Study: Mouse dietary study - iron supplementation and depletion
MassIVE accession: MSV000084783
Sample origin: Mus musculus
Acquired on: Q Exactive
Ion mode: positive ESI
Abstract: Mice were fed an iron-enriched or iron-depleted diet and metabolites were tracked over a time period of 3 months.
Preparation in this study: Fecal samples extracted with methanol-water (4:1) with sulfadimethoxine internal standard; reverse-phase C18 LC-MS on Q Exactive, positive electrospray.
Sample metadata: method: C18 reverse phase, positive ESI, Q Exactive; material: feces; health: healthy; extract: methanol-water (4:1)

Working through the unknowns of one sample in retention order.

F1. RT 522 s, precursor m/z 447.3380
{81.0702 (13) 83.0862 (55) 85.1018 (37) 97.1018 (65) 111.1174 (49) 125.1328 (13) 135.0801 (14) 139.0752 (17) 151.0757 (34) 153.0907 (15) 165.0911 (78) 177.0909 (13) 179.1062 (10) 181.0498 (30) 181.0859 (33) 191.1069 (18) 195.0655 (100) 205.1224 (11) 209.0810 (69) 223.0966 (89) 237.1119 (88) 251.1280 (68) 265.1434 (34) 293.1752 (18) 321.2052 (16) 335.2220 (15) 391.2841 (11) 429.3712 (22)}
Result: No confident match or formula.

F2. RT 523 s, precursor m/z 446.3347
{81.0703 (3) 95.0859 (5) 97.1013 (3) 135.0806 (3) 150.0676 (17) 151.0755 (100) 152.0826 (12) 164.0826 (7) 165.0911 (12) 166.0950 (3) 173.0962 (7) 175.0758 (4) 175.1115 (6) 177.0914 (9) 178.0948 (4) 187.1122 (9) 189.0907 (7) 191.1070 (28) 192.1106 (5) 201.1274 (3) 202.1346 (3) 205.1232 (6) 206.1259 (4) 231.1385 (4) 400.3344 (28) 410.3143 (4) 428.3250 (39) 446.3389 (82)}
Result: Precursor loses H2O to 428.3250.

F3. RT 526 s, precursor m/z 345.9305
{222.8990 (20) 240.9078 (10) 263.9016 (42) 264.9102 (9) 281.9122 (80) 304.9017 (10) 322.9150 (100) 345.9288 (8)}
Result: Reads as inorganic or metal-containing ion. Estimated probability 0.80.
